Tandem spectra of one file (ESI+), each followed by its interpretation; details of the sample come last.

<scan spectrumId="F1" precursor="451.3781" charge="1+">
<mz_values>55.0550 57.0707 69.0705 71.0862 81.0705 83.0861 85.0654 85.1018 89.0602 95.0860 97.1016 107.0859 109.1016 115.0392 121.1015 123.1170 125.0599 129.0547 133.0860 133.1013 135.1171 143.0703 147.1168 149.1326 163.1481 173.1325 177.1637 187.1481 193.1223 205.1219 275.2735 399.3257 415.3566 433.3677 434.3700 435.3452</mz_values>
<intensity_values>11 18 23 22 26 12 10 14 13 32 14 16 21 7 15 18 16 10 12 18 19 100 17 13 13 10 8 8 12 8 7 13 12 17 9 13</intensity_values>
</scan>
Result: Precursor loses H2O to 433.3677. Fragments with one fitting formula: 173.1325 C13H17+, 149.1326 C11H17+, 147.1168 C11H15+, 143.0703 C7H11O3+, 135.1171 C10H15+, 133.1013 C10H13+, 133.0860 C6H13O3+, 129.0547 C6H9O3+, 125.0599 C7H9O2+, 123.1170 C9H15+, 121.1015 C9H13+, 115.0392 C5H7O3+, 109.1016 C8H13+, 107.0859 C8H11+, 97.1016 C7H13+, 95.0860 C7H11+, 89.0602 C4H9O2+, 85.1018 C6H13+, 85.0654 C5H9O+, 83.0861 C6H11+, 81.0705 C6H9+, 71.0862 C5H11+, 69.0705 C5H9+. Eluted at 419 s.

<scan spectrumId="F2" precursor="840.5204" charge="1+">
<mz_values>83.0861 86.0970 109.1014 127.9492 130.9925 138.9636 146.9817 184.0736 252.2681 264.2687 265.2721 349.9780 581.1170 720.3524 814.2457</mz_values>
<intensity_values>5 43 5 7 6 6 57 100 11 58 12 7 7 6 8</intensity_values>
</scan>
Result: Fragments with one fitting formula: 109.1014 C8H13+, 86.0970 C5H12N+, 83.0861 C6H11+. Eluted at 421 s.

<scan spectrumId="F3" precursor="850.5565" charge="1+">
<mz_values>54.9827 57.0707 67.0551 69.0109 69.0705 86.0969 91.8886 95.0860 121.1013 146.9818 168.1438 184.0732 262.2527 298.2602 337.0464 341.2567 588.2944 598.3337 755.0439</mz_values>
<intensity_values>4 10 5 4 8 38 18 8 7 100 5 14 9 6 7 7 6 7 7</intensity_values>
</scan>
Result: Fragments with one fitting formula: 121.1013 C9H13+, 95.0860 C7H11+, 86.0969 C5H12N+, 69.0705 C5H9+. Eluted at 436 s.

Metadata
Organism: Homo sapiens
Instrument: Q Exactive
Study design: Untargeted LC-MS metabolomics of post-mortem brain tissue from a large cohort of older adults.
Material: brain tissue
Project: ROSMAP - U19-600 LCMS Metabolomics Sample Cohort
Keywords: brain
